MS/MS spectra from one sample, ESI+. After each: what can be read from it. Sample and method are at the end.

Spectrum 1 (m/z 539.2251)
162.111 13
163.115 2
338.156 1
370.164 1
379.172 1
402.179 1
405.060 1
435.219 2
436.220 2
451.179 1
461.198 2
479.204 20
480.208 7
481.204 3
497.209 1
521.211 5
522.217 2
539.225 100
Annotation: Tentative composition C28H36NaO9+. Estimated probability 0.73. It comes off at 287 s.
Fragment ions: 379.172 C20H27O7+; 479.204 C28H31O7+; 497.209 C26H34NaO8+; 521.211 C28H34NaO8+; 539.225 C28H36NaO9+ precursor

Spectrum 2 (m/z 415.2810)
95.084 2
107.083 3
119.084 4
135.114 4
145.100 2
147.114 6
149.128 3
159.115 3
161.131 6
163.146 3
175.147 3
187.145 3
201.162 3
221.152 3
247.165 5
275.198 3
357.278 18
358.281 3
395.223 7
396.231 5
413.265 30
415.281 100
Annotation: Ion formula C24H40NaO4+; adduct and structure open. It comes off at 356 s.

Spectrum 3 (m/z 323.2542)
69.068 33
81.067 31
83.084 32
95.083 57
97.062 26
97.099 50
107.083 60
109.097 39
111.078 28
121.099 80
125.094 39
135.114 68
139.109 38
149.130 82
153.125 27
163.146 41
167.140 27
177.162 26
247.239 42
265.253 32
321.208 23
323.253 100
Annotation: Tentative composition C18H36NaO3+. Estimated probability 0.75. It comes off at 421 s.
Candidates for C18H36O3 [M+Na]+, with the chance of each: 18-hydroxyoctadecanoic acid, O=C(O)CCCCCCCCCCCCCCCCCO 24%; 10(S)-Hydroxyoctadecanoic acid, CCCCCCCCC(O)CCCCCCCCC(=O)O 11%; 9-hydroxy-octadecanoate, CCCCCCCCCC(O)CCCCCCCC(=O)O 4%; 11-Hydroxystearic acid, CCCCCCCC(O)CCCCCCCCCC(=O)O 4%; not listed 57%
Fragment ions: 69.068 C5H9+; 83.084 C6H11+; 97.062 C4H10NaO+; 97.099 C7H13+; 139.109 C9H15O+; 149.130 C11H17+; 153.125 C10H17O+; 163.146 C12H19+; 177.162 C13H21+; 247.239 C18H31+; 323.253 C18H36NaO3+ precursor

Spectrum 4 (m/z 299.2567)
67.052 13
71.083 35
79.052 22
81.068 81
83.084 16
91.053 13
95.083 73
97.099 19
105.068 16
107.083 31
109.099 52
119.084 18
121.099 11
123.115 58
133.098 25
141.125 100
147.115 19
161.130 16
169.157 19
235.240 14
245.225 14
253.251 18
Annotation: [M+H]+ of C18H34O3; best candidate, uncertain: 10-Oxooctadecanoic acid, CCCCCCCCC(=O)CCCCCCCCC(=O)O. Estimated probability 0.65. It comes off at 432 s.
Candidates for C18H34O3 [M+H]+, with the chance of each: 10-Oxooctadecanoic acid, CCCCCCCCC(=O)CCCCCCCCC(=O)O 65%; not listed 35%
Fragment ions: 67.052 C5H7+; 71.083 C5H11+; 79.052 C6H7+; 81.068 C6H9+; 83.084 C6H11+; 91.053 C7H7+; 95.083 C7H11+; 97.099 C7H13+; 105.068 C8H9+; 107.083 C8H11+; 109.099 C8H13+; 119.084 C9H11+; 121.099 C9H13+; 123.115 C9H15+; 133.098 C10H13+; 141.125 C9H17O+; 147.115 C11H15+; 161.130 C12H17+; 169.157 C11H21O+; 235.240 C17H31+; 245.225 C18H29+; 253.251 C17H33O+

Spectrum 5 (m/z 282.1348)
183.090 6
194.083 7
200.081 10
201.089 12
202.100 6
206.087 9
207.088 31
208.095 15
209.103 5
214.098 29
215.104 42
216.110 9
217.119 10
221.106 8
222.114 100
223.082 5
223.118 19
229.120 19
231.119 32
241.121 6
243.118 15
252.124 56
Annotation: Losses from the precursor: CH2O to 252.124, C2H4O2 to 222.114. No confident formula. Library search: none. It comes off at 461 s.

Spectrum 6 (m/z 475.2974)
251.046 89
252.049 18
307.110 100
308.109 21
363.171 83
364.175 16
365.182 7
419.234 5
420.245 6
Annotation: Ion C28H44O4P+, likely [M+H]+ of C28H43O4P; structure open. It comes off at 470 s.

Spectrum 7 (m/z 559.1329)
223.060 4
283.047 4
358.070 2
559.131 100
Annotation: Reads as siloxane background ion. A better scan would help confirm this. Estimated probability 0.93. It comes off at 495 s.

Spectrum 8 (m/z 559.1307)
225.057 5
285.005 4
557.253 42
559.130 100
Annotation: Reads as siloxane background ion. A better scan would help confirm this. Estimated probability 0.93. It comes off at 497 s.

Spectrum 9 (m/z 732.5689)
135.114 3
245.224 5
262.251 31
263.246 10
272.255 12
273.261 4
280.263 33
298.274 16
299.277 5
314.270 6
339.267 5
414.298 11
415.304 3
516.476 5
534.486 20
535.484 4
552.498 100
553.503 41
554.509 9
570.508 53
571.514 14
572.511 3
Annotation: Ion C44H78NO7+, likely [M+H]+ of C44H77NO7; structure open. A better scan would help confirm this. Estimated probability 0.75. It comes off at 534 s.
Candidates for C44H77NO7 [M+H]+, with the chance of each: CCCCCCC(O)CCCCCCCCCCC(=O)OC1CCC2(C)C(CCC3C2CC(O)C2(C)C(C(C)CCC(=O)NCC(=O)O)CCC32)C1 (in silico) 12%; not listed 88%
Fragment ions: 245.224 C18H29+; 262.251 C18H32N+; 272.255 C16H34NO2+; 280.263 C18H34NO+; 339.267 C24H35O+; 414.298 C26H40NO3+; 516.476 C34H62NO2+; 534.486 C34H64NO3+

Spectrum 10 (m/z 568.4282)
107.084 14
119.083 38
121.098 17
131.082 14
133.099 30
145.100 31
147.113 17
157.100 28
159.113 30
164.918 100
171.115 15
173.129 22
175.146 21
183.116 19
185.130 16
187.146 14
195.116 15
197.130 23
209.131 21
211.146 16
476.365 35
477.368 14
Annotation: By mass alone: 171.115 C13H15+, 157.100 C12H13+, 145.100 C11H13+. No confident formula. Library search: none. It comes off at 545 s.

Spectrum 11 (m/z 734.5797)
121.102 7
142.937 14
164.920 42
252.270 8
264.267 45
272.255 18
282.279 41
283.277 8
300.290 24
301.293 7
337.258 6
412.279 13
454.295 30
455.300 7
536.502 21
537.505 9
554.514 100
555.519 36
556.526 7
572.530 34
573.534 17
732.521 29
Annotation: Tentative composition C40H80NO10+. It comes off at 552 s.

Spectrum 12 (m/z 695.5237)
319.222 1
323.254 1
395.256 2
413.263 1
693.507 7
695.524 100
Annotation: Ranked ion formulas (unconfirmed): C44H71O6+ (score 0.18, explains 100%). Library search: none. It comes off at 559 s.

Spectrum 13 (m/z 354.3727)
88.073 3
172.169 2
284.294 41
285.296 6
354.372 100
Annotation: Ion C23H48NO+, likely [M+H]+ of C23H47NO; structure open. Class: Fatty Acyls. Estimated probability 1.00. It comes off at 561 s.
Candidates for C23H47NO [M+H]+, with the chance of each: amylamine-C18:0, CCCCCCCCCCCCCCCCCC(=O)NCCCCC 30%; N-(3-methylbutyl)octadecanamide, CCCCCCCCCCCCCCCCCC(=O)NCCC(C)C 14%; CCCCCNC(=O)CCCCCCCCCCCCCCC(C)C (in silico) 5%; CCCCCCCCCCCCCCCCCC(=O)NCC(C)CC (in silico) 4%; not listed 47%
Fragment ions: 88.073 C4H10NO+; 284.294 C18H38NO+; 354.372 C23H48NO+ precursor

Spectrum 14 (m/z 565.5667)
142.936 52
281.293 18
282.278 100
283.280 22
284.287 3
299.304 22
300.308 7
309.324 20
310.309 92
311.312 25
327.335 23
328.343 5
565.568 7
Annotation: [M+H]+ of C36H72N2O2; probably N-[2-(hexadecanoylamino)ethyl]octadecanamide, CCCCCCCCCCCCCCCCCC(=O)NCCNC(=O)CCCCCCCCCCCCCCC or a near isomer. Estimated probability 0.72. It comes off at 567 s.
Candidates for C36H72N2O2 [M+H]+, with the chance of each: N-[2-(hexadecanoylamino)ethyl]octadecanamide, CCCCCCCCCCCCCCCCCC(=O)NCCNC(=O)CCCCCCCCCCCCCCC 72%; not listed 28%
Fragment ions: 281.293 C18H37N2+; 282.278 C18H36NO+; 299.304 C18H39N2O+; 309.324 C20H41N2+; 310.309 C20H40NO+; 327.335 C20H43N2O+

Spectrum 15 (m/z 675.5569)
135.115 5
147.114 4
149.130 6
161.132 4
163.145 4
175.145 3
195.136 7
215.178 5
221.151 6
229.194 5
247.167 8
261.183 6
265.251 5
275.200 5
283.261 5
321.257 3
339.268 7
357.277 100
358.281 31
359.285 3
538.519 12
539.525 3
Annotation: Ion C42H75O6+, likely [M+H]+ of C42H74O6; structure open. Class: Steroids and steroid derivatives. Estimated probability 0.87. It comes off at 567 s.
Candidates for C42H74O6 [M+H]+, with the chance of each: CCCCCCC(O)CCCCCCCCCCC(=O)OC1CCC2(C)C(CCC3C2CC(O)C2(C)C(C(C)CCC(=O)O)CCC32)C1 (in silico) 8%; CCCCCCC(O)CCCCCCCCCCC(=O)OC1CCC2(C)C(C1)CC(O)C1C2CCC2(C)C(C(C)CCC(=O)O)CCC12 (in silico) 6%; not listed 86%
Fragment ions: 135.115 C10H15+; 149.130 C11H17+; 163.145 C12H19+; 195.136 C12H19O2+; 215.178 C16H23+; 221.151 C14H21O2+; 229.194 C17H25+; 247.167 C16H23O2+; 261.183 C17H25O2+; 265.251 C18H33O+; 275.200 C18H27O2+; 283.261 C18H35O2+; 357.277 C24H37O2+

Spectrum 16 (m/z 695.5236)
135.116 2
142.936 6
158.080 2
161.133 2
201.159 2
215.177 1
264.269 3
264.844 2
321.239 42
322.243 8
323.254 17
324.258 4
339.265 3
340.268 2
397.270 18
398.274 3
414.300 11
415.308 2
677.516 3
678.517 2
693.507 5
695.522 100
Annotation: Tentative composition C42H72NaO6+. A better scan would help confirm this. Estimated probability 0.69. It comes off at 567 s.

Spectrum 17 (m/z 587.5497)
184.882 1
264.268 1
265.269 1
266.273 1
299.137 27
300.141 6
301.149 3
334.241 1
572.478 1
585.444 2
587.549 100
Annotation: Reads as inorganic or metal-containing ion. A better scan would help confirm this. Estimated probability 0.77. It comes off at 571 s.

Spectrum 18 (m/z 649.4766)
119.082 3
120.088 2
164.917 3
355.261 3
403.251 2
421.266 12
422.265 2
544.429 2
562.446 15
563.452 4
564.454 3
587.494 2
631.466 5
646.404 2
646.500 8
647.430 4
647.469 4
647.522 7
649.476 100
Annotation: Ion C35H66N2NaO7+, likely [M+Na]+ of C35H66N2O7; structure open. Class: Carboxylic acids and derivatives. A better scan would help confirm this. Estimated probability 0.91. It comes off at 578 s.
Candidates for C35H66N2O7 [M+Na]+, with the chance of each: CCCCCCCCCCCCCCC(=O)OC(CCCCCCC)CCCCCCC(=O)NCC(=O)NC(CO)C(=O)O 8%; CC(C)CCCCCCCCCCCC(=O)OC(CCCCCCCCCC(C)C)CC(=O)NCC(=O)NC(CO)C(=O)O (in silico) 6%; NAGlySer 14:0/16:0, CCCCCCCCCCCCCC(=O)OC(CCCCCCCC)CCCCCCC(=O)NCC(=O)NC(CO)C(=O)O 6%; CC(C)CCCCCCCCCCC(=O)OC(CCCCCCCCCCC(C)C)CC(=O)NCC(=O)NC(CO)C(=O)O (in silico) 4%; not listed 76%
Fragment ions: 355.261 C24H35O2+; 403.251 C21H36N2NaO4+; 421.266 C21H38N2NaO5+; 562.446 C34H60NO5+

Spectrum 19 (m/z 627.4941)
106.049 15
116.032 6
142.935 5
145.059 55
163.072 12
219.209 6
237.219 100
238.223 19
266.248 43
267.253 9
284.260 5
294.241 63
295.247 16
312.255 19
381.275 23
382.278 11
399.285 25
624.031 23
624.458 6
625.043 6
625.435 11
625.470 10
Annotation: Ion C35H67N2O7+, likely [M+H]+ of C35H66N2O7; structure open. Class: Carboxylic acids and derivatives. Estimated probability 0.98. It comes off at 581 s.
Candidates for C35H66N2O7 [M+H]+, with the chance of each: NAGlySer 14:0/16:0, CCCCCCCCCCCCCC(=O)OC(CCCCCCCC)CCCCCCC(=O)NCC(=O)NC(CO)C(=O)O 16%; CCCCCCCCCCCCCC(=O)OC(CCCCCCCCCCCCC)CC(=O)NCC(=O)NC(CO)C(=O)O (in silico) 9%; CC(C)CCCCCCCCCCC(=O)OC(CCCCCCCCCCC(C)C)CC(=O)NCC(=O)NC(CO)C(=O)O (in silico) 6%; not listed 69%
Fragment ions: 106.049 C3H8NO3+; 116.032 C4H6NO3+; 145.059 C5H9N2O3+; 219.209 C16H27+; 237.219 C16H29O+; 294.241 C18H32NO2+; 399.285 C21H39N2O5+

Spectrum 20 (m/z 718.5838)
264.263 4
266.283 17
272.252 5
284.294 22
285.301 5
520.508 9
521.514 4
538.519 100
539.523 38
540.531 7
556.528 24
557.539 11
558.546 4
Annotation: Ion formula C40H80NO9+; adduct and structure open. Class: Sphingolipids. Estimated probability 0.99. It comes off at 584 s.
Fragment ions: 264.263 C18H34N+; 266.283 C18H36N+; 284.294 C18H38NO+; 540.531 C34H70NO3+; 556.528 C34H70NO4+; 557.539 C35H73O4+

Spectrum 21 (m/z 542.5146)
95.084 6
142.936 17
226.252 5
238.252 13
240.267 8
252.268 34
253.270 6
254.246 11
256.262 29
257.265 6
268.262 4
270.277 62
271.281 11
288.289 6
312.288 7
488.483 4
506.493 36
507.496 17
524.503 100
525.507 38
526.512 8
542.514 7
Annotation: Ion formula C33H68NO4+; adduct and structure open. Class: Sphingolipids. Estimated probability 1.00. It comes off at 585 s.
Fragment ions: 95.084 C7H11+; 226.252 C15H32N+; 238.252 C16H32N+; 240.267 C16H34N+; 252.268 C17H34N+; 254.246 C16H32NO+; 256.262 C16H34NO+; 268.262 C17H34NO+; 270.277 C17H36NO+; 288.289 C17H38NO2+; 312.288 C19H38NO2+; 542.514 C33H68NO4+ precursor

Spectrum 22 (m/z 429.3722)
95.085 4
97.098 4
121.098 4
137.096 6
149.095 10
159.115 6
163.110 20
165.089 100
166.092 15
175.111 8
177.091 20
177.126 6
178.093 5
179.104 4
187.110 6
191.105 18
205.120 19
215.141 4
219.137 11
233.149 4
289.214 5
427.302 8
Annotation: Ion C29H49O2+, likely [M+H]+ of C29H48O2; structure open. Estimated probability 0.72. It comes off at 585 s.
Candidates for C29H48O2 [M+H]+, with the chance of each: C=C(C)CCCC(C)CCCC(C)CCCC1(C)CCc2c(C)c(O)c(C)c(C)c2O1 30%; C=C(C)C(CCC(C)CCCC(C)C)CCC1(C)CCc2c(C)c(O)c(C)c(C)c2O1 3%; not listed 67%
Fragment ions: 95.085 C7H11+; 121.098 C9H13+; 149.095 C10H13O+; 159.115 C12H15+; 163.110 C11H15O+; 165.089 C10H13O2+; 175.111 C12H15O+; 177.126 C12H17O+; 179.104 C11H15O2+; 187.110 C13H15O+; 191.105 C12H15O2+; 205.120 C13H17O2+; 219.137 C14H19O2+; 289.214 C19H29O2+

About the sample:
Organism: Homo sapiens
MS platform: maXis
Preparation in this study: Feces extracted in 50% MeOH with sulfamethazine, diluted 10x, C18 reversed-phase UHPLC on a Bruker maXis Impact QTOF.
Treatment: no buffer
Material: feces
Clinical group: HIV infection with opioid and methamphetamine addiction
Method: C18 RP-UHPLC, Bruker maXis Impact
Extract: 50% methanol
Data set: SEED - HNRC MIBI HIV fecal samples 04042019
